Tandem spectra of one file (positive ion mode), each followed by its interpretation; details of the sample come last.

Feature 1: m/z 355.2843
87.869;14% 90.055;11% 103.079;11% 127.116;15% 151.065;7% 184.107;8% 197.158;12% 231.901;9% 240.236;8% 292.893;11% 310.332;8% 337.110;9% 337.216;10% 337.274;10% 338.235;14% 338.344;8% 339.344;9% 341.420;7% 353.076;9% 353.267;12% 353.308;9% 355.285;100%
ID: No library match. No formula scored well. Mass differences fit H2O to 337.274. Low-mass fragments fit 90.055 C3H8NO2+. It comes off at 9.4 min.

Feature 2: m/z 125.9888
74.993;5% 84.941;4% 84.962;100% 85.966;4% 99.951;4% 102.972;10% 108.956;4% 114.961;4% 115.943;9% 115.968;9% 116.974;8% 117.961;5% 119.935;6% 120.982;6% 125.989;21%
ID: Reads as inorganic or metal-containing ion. This scan alone may not settle the call. Confidence 0.75. It comes off at 10.0 min.

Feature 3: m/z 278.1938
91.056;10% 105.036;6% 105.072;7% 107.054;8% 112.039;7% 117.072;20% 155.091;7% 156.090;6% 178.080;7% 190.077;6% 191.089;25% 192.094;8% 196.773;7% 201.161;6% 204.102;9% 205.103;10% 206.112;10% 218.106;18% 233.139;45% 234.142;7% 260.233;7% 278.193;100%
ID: Ion formula C20H24N+; adduct and structure open. It comes off at 9.3 min.

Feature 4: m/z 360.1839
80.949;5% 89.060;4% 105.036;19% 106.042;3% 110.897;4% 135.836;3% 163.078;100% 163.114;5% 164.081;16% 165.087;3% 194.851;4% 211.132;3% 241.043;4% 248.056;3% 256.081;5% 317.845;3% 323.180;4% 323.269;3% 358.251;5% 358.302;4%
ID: Ion formula C20H26NO5+; adduct and structure open. This scan alone may not settle the call. Confidence 0.94. It comes off at 9.6 min.
Assigned peaks: 163.114 = C11H15O+; 163.078 = C10H11O2+; 105.036 = C7H5O+

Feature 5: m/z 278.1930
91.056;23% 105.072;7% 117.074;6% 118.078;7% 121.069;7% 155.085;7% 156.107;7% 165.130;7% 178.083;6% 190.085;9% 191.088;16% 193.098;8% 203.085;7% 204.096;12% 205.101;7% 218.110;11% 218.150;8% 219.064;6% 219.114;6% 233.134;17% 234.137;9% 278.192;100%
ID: Ion formula C20H24N+; adduct and structure open. It comes off at 9.2 min.

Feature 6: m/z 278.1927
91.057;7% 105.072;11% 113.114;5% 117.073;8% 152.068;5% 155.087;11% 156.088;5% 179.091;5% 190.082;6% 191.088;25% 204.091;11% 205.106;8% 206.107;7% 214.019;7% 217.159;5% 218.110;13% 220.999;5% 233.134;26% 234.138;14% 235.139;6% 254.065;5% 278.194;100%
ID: Ion formula C20H24N+; adduct and structure open. It comes off at 9.4 min.

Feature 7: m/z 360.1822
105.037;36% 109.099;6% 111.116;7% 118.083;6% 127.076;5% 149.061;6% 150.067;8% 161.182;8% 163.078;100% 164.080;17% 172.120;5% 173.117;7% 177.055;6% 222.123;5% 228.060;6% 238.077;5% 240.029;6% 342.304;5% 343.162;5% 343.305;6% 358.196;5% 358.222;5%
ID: Ion formula probably C20H26NO5+. Confidence 0.87. It comes off at 9.0 min.
Assigned peaks: 177.055 = C10H9O3+; 173.117 = C9H17O3+; 163.078 = C10H11O2+; 149.061 = C9H9O2+; 127.076 = C7H11O2+; 111.116 = C8H15+

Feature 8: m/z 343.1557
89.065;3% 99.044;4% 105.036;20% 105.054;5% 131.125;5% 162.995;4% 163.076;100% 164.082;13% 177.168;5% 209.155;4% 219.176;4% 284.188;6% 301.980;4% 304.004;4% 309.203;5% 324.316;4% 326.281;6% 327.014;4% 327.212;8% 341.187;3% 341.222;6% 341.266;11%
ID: [M+H]+ of C20H22O5; best candidate, uncertain: Di(propylene glycol) dibenzoate, CC(COCC(C)OC(=O)c1ccccc1)OC(=O)c1ccccc1. This scan alone may not settle the call. Confidence 0.50. It comes off at 9.0 min.
Assigned peaks: 163.076 = C10H11O2+; 99.044 = C5H7O2+
Possible structures for C20H22O5 [M+H]+ (probability): Di(propylene glycol) dibenzoate, CC(COCC(C)OC(=O)c1ccccc1)OC(=O)c1ccccc1: 50%; 2-(2-benzoyloxypropoxy)propyl benzoate, CC(COC(=O)c1ccccc1)OCC(C)OC(=O)c1ccccc1: 5%; 3-(3-benzoyloxypropoxy)propyl benzoate, O=C(OCCCOCCCOC(=O)c1ccccc1)c1ccccc1: 5%; other: 40%

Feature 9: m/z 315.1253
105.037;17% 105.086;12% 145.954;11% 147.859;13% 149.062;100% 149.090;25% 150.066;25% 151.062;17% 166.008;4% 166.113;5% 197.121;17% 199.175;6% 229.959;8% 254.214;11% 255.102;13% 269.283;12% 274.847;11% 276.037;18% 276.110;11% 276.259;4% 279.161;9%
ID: Ion formula probably C18H19O5+. This scan alone may not settle the call. Some main peaks are unassigned, so the spectrum may be mixed. It comes off at 9.4 min.

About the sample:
Sample origin: Homo sapiens
Mass spectrometer: maXis
Preparation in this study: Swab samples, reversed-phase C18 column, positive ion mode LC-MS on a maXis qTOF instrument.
This injection: material: skin swab, chest; method: C18 column, positive mode, maXis
Dataset: Surferbiome Morocco
Repository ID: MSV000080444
